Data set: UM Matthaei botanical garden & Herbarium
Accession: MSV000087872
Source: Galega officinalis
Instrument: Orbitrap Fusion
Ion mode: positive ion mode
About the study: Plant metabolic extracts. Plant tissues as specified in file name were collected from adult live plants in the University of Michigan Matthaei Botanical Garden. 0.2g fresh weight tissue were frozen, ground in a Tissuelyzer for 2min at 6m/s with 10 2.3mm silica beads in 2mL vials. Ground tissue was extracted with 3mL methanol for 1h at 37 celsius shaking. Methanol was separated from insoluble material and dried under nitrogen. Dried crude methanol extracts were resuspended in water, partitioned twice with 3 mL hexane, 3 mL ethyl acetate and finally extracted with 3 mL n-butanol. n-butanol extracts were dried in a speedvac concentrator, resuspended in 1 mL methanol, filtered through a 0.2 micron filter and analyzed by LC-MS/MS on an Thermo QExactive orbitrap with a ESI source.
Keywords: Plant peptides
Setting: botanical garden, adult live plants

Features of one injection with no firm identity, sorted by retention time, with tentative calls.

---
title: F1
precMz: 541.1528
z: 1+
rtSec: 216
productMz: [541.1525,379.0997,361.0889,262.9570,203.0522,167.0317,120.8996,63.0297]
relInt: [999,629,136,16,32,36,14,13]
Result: [M+Na]+ of C22H30O14; probably Sibiricose A5, COc1cc(C=CC(=O)OC2C(O)C(CO)OC2(CO)OC2OC(CO)C(O)C(O)C2O)ccc1O or a near isomer. Likely class: Cinnamic acids and derivatives. (p = 0.88).
Candidates for C22H30O14 [M+Na]+, with the chance of each: 0.08 Sibiricose A5, COc1cc(C=CC(=O)OC2C(O)C(CO)OC2(CO)OC2OC(CO)C(O)C(O)C2O)ccc1O; 0.04 COc1cc(C=CC(=O)OCC2OC(CO)(OC3OC(CO)C(O)C(O)C3O)C(O)C2O)ccc1O; 0.88 none of these
Peaks: 167.0317 C6H8NaO4+; 203.0522 C6H12NaO6+; 361.0889 C16H18NaO8+; 379.0997 C16H20NaO9+; 541.1525 C22H30NaO14+ (precursor)

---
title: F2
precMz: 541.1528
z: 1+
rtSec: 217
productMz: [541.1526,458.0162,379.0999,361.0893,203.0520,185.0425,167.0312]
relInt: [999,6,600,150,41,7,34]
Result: [M+Na]+ of C22H30O14; probably Sibiricose A5, COc1cc(C=CC(=O)OC2C(O)C(CO)OC2(CO)OC2OC(CO)C(O)C(O)C2O)ccc1O or a near isomer. Likely class: Cinnamic acids and derivatives. (p = 0.88).
Candidates for C22H30O14 [M+Na]+, with the chance of each: 0.08 Sibiricose A5, COc1cc(C=CC(=O)OC2C(O)C(CO)OC2(CO)OC2OC(CO)C(O)C(O)C2O)ccc1O; 0.04 COc1cc(C=CC(=O)OCC2OC(CO)(OC3OC(CO)C(O)C(O)C3O)C(O)C2O)ccc1O; 0.88 none of these
Peaks: 167.0312 C6H8NaO4+; 203.0520 C6H12NaO6+; 361.0893 C16H18NaO8+; 379.0999 C16H20NaO9+; 541.1526 C22H30NaO14+ (precursor)

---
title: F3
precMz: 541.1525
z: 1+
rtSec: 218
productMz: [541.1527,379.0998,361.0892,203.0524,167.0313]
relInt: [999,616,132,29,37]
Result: [M+Na]+ of C22H30O14; probably Sibiricose A5, COc1cc(C=CC(=O)OC2C(O)C(CO)OC2(CO)OC2OC(CO)C(O)C(O)C2O)ccc1O or a near isomer. Likely class: Cinnamic acids and derivatives. (p = 0.88).
Candidates for C22H30O14 [M+Na]+, with the chance of each: 0.08 Sibiricose A5, COc1cc(C=CC(=O)OC2C(O)C(CO)OC2(CO)OC2OC(CO)C(O)C(O)C2O)ccc1O; 0.04 COc1cc(C=CC(=O)OCC2OC(CO)(OC3OC(CO)C(O)C(O)C3O)C(O)C2O)ccc1O; 0.88 none of these
Peaks: 167.0313 C6H8NaO4+; 203.0524 C6H12NaO6+; 361.0892 C16H18NaO8+; 379.0998 C16H20NaO9+; 541.1527 C22H30NaO14+ (precursor)

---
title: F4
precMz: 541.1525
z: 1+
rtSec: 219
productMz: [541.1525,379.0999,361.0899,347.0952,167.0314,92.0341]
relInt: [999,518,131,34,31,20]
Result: [M+Na]+ of C22H30O14; probably Sibiricose A5, COc1cc(C=CC(=O)OC2C(O)C(CO)OC2(CO)OC2OC(CO)C(O)C(O)C2O)ccc1O or a near isomer. Likely class: Cinnamic acids and derivatives. (p = 0.88).
Candidates for C22H30O14 [M+Na]+, with the chance of each: 0.08 Sibiricose A5, COc1cc(C=CC(=O)OC2C(O)C(CO)OC2(CO)OC2OC(CO)C(O)C(O)C2O)ccc1O; 0.04 COc1cc(C=CC(=O)OCC2OC(CO)(OC3OC(CO)C(O)C(O)C3O)C(O)C2O)ccc1O; 0.88 none of these
Peaks: 167.0314 C6H8NaO4+; 347.0952 C12H20NaO10+; 361.0899 C16H18NaO8+; 379.0999 C16H20NaO9+; 541.1525 C22H30NaO14+ (precursor)

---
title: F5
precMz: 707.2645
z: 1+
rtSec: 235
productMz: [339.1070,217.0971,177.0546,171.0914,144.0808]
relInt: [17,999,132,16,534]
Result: Fragments with one fitting formula: 144.0808 C10H10N+. Tentative formulas, best first: C33H43N2O15+, score 0.34. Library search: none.

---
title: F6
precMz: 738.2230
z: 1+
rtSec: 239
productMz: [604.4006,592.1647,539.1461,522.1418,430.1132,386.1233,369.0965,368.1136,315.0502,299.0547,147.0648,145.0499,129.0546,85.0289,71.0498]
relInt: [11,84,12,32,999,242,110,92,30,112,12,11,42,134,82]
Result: Likely formula C33H39NO18 ([M+H]+, ion C33H40NO18+). Likely class: Flavonoids. (p = 0.78).
Peaks: 71.0498 C4H7O+; 85.0289 C4H5O2+; 129.0546 C6H9O3+; 299.0547 C16H11O6+; 368.1136 C20H18NO6+; 369.0965 C20H17O7+; 386.1233 C20H20NO7+; 430.1132 C21H20NO9+

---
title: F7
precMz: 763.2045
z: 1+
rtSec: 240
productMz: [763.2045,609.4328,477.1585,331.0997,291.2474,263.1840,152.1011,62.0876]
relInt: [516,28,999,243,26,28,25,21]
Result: [M+Na]+ of C33H40O19; probably Clitorin, CC1OC(OCC2OC(Oc3c(-c4ccc(O)cc4)oc4cc(O)cc(O)c4c3=O)C(OC3OC(C)C(O)C(O)C3O)C(O)C2O)C(O)C(O)C1O or a near isomer. Likely class: Flavonoids. (p = 0.82).
Candidates for C33H40O19 [M+Na]+, with the chance of each: 0.27 CC1OC(OCC2OC(Oc3c(-c4ccc(O)cc4)oc4cc(O)cc(O)c4c3=O)C(O)C(OC3OC(C)C(O)C(O)C3O)C2O)C(O)C(O)C1O; 0.14 Clitorin, CC1OC(OCC2OC(Oc3c(-c4ccc(O)cc4)oc4cc(O)cc(O)c4c3=O)C(OC3OC(C)C(O)C(O)C3O)C(O)C2O)C(O)C(O)C1O; 0.05 CC1OC(OC2C(CO)OC(Oc3c(-c4ccc(O)cc4)oc4cc(O)cc(O)c4c3=O)C(O)C2OC2OC(C)C(O)C(O)C2O)C(O)C(O)C1O; 0.54 none of these
Peaks: 331.0997 C12H20NaO9+; 477.1585 C18H30NaO13+; 763.2045 C33H40NaO19+ (precursor)

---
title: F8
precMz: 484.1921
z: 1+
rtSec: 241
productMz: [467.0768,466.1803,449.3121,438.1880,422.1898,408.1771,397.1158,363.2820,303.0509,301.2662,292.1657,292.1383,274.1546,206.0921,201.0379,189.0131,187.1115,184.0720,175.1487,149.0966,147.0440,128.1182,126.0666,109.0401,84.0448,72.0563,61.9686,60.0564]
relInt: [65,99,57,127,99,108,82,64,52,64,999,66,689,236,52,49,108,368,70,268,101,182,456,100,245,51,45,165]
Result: Neutral losses: CH2O2 to 438.1880. Tentative formulas, best first: C21H30N3O10+, score 0.57. If right, neutral C21H29N3O10, [M+H]+. Under C21H30N3O10+: fragments: 438.1880 C20H28N3O8+, 408.1771 C19H26N3O7+, 292.1657 C15H22N3O3+, 292.1383 C12H22NO7+, 274.1546 C15H20N3O2+, 206.0921 C10H12N3O2+, 187.1115 C13H15O+, 184.0720 C7H10N3O3+, 175.1487 C13H19+, 149.0966 C10H13O+, 147.0440 C9H7O2+, 128.1182 C6H14N3+, 126.0666 C5H8N3O+, 109.0401 C5H5N2O+, 84.0448 C4H6NO+. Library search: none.

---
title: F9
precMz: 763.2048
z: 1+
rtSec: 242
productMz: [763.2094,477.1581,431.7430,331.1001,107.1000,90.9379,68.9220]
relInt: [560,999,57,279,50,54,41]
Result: [M+Na]+ of C33H40O19; probably Clitorin, CC1OC(OCC2OC(Oc3c(-c4ccc(O)cc4)oc4cc(O)cc(O)c4c3=O)C(OC3OC(C)C(O)C(O)C3O)C(O)C2O)C(O)C(O)C1O or a near isomer. Likely class: Flavonoids. (p = 0.82).
Candidates for C33H40O19 [M+Na]+, with the chance of each: 0.27 CC1OC(OCC2OC(Oc3c(-c4ccc(O)cc4)oc4cc(O)cc(O)c4c3=O)C(O)C(OC3OC(C)C(O)C(O)C3O)C2O)C(O)C(O)C1O; 0.12 Clitorin, CC1OC(OCC2OC(Oc3c(-c4ccc(O)cc4)oc4cc(O)cc(O)c4c3=O)C(OC3OC(C)C(O)C(O)C3O)C(O)C2O)C(O)C(O)C1O; 0.06 CC1OC(Oc2c(-c3ccc(O)cc3)oc3cc(O)cc(O)c3c2=O)C(OC2OC(CC3OC(CO)C(O)C(O)C3O)C(O)C(O)C2O)C(O)C1O; 0.55 none of these
Peaks: 331.1001 C12H20NaO9+; 477.1581 C18H30NaO13+; 763.2094 C33H40NaO19+ (precursor)

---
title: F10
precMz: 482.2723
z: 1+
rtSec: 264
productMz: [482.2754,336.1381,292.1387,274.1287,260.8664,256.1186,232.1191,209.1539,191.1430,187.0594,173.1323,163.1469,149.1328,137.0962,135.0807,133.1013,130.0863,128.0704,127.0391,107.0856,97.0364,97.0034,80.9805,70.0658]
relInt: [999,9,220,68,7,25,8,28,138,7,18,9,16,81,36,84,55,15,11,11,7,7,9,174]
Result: Tentative composition C25H40NO8+. (p = 0.63).
Peaks: 70.0658 C4H8N+; 107.0856 C8H11+; 127.0391 C6H7O3+; 128.0704 C6H10NO2+; 130.0863 C6H12NO2+; 133.1013 C10H13+; 135.0807 C9H11O+; 137.0962 C9H13O+; 173.1323 C13H17+; 191.1430 C13H19O+; 209.1539 C13H21O2+; 256.1186 C12H18NO5+; 274.1287 C12H20NO6+; 292.1387 C12H22NO7+; 482.2754 C25H40NO8+ (precursor)

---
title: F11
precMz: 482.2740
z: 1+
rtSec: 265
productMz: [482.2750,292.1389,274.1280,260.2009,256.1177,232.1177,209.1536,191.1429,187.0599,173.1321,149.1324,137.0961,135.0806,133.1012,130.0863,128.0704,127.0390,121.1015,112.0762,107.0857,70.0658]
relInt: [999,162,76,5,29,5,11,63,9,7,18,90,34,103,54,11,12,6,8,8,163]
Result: Tentative composition C25H40NO8+. (p = 0.63).
Peaks: 70.0658 C4H8N+; 107.0857 C8H11+; 112.0762 C6H10NO+; 127.0390 C6H7O3+; 128.0704 C6H10NO2+; 130.0863 C6H12NO2+; 133.1012 C10H13+; 135.0806 C9H11O+; 137.0961 C9H13O+; 173.1321 C13H17+; 187.0599 C8H11O5+; 191.1429 C13H19O+; 209.1536 C13H21O2+; 256.1177 C12H18NO5+; 274.1280 C12H20NO6+; 292.1389 C12H22NO7+; 482.2750 C25H40NO8+ (precursor)

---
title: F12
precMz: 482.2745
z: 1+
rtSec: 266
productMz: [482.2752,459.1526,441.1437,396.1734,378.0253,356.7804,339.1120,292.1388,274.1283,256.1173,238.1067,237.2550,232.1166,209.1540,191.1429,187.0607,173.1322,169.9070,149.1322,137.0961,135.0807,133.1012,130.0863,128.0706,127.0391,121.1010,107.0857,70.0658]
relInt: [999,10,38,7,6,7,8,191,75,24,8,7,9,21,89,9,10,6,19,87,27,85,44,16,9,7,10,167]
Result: Tentative composition C25H40NO8+. (p = 0.63).
Peaks: 70.0658 C4H8N+; 107.0857 C8H11+; 127.0391 C6H7O3+; 128.0706 C6H10NO2+; 130.0863 C6H12NO2+; 133.1012 C10H13+; 135.0807 C9H11O+; 137.0961 C9H13O+; 173.1322 C13H17+; 187.0607 C8H11O5+; 191.1429 C13H19O+; 209.1540 C13H21O2+; 256.1173 C12H18NO5+; 274.1283 C12H20NO6+; 292.1388 C12H22NO7+; 482.2752 C25H40NO8+ (precursor)

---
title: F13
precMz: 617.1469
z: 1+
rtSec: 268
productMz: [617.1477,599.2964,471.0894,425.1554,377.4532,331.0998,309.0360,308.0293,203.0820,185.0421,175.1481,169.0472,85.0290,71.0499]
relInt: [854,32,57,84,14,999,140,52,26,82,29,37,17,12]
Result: [M+Na]+ of C27H30O15; probably kaempferol-3-O-rutinoside, CC1OC(OCC2OC(Oc3c(-c4ccc(O)cc4)oc4cc(O)cc(O)c4c3=O)C(O)C(O)C2O)C(O)C(O)C1O or a near isomer. Likely class: Flavonoids. (p = 0.82).
Candidates for C27H30O15 [M+Na]+, with the chance of each: 0.82 kaempferol-3-O-rutinoside, CC1OC(OCC2OC(Oc3c(-c4ccc(O)cc4)oc4cc(O)cc(O)c4c3=O)C(O)C(O)C2O)C(O)C(O)C1O; 0.18 none of these
Peaks: 185.0421 C6H10NaO5+; 331.0998 C12H20NaO9+; 471.0894 C21H20NaO11+; 617.1477 C27H30NaO15+ (precursor)

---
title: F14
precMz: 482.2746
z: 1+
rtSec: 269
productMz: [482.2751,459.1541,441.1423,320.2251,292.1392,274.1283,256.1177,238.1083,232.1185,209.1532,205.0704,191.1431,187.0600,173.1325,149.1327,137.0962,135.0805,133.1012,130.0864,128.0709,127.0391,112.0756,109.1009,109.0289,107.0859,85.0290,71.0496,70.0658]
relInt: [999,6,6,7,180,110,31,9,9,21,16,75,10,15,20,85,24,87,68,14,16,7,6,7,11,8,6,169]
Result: Tentative composition C25H40NO8+. (p = 0.63).
Peaks: 70.0658 C4H8N+; 85.0290 C4H5O2+; 107.0859 C8H11+; 109.0289 C6H5O2+; 127.0391 C6H7O3+; 128.0709 C6H10NO2+; 130.0864 C6H12NO2+; 133.1012 C10H13+; 135.0805 C9H11O+; 137.0962 C9H13O+; 173.1325 C13H17+; 187.0600 C8H11O5+; 191.1431 C13H19O+; 205.0704 C8H13O6+; 209.1532 C13H21O2+; 232.1185 C10H18NO5+; 238.1083 C12H16NO4+; 256.1177 C12H18NO5+; 274.1283 C12H20NO6+; 292.1392 C12H22NO7+; 482.2751 C25H40NO8+ (precursor)

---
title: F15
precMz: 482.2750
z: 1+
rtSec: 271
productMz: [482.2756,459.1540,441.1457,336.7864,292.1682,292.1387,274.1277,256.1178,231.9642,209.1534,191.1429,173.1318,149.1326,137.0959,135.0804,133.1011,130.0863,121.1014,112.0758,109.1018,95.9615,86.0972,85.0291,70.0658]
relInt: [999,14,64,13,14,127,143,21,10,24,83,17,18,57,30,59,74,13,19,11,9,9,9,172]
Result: Tentative composition C25H40NO8+. (p = 0.63).
Peaks: 70.0658 C4H8N+; 85.0291 C4H5O2+; 86.0972 C5H12N+; 109.1018 C8H13+; 112.0758 C6H10NO+; 121.1014 C9H13+; 130.0863 C6H12NO2+; 133.1011 C10H13+; 135.0804 C9H11O+; 137.0959 C9H13O+; 173.1318 C13H17+; 191.1429 C13H19O+; 209.1534 C13H21O2+; 256.1178 C12H18NO5+; 292.1387 C12H22NO7+; 482.2756 C25H40NO8+ (precursor)

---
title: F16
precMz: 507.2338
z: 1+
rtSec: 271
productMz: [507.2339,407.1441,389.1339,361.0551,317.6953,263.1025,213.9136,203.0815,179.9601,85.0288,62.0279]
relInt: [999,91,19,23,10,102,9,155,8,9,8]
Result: Fragments with one fitting formula: 85.0288 C4H5O2+. Tentative formulas, best first: C25H35N2O9+, score 0.29. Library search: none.

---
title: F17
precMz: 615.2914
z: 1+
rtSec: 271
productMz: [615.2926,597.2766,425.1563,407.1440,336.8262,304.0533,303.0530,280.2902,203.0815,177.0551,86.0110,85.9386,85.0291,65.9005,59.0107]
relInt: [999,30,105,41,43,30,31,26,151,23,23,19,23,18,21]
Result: Fragments with one fitting formula: 85.0291 C4H5O2+. Tentative formulas, best first: C32H43N2O10+, score 0.13. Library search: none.

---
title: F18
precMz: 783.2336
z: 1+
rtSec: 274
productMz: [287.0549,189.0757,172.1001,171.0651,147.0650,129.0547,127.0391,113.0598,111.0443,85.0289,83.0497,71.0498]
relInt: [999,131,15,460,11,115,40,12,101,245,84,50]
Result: Tentatively CC(=O)OC1C(C)OC(OCC2OC(Oc3c(-c4ccc(O)cc4)oc4cc(O)cc(O)c4c3=O)C(O)C(O)C2O)C(O)C1OC1OC(C)C(O)C(O)C1O or a related isomer (C35H42O20, [M+H]+). Likely class: Flavonoids. (p = 0.52).
Peaks: 71.0498 C4H7O+; 83.0497 C5H7O+; 85.0289 C4H5O2+; 111.0443 C6H7O2+; 127.0391 C6H7O3+; 129.0547 C6H9O3+; 171.0651 C8H11O4+; 189.0757 C8H13O5+; 287.0549 C15H11O6+

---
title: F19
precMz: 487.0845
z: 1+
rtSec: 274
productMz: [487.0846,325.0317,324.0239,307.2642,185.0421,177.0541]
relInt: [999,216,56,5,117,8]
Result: Tentatively Hyperoside, O=c1c(OC2OC(CO)C(O)C(O)C2O)c(-c2ccc(O)c(O)c2)oc2cc(O)cc(O)c12 or a related isomer (C21H20O12, [M+Na]+). Likely class: Flavonoids. (p = 0.65).
Candidates for C21H20O12 [M+Na]+, with the chance of each: 0.65 Hyperoside, O=c1c(OC2OC(CO)C(O)C(O)C2O)c(-c2ccc(O)c(O)c2)oc2cc(O)cc(O)c12; 0.08 Isoquercitroside, O=c1c(OC2OC(C(O)CO)C(O)C2O)c(-c2ccc(O)c(O)c2)oc2cc(O)cc(O)c12; 0.27 none of these
Peaks: 185.0421 C6H10NaO5+; 324.0239 C15H9NaO7+•; 325.0317 C15H10NaO7+; 487.0846 C21H20NaO12+ (precursor)
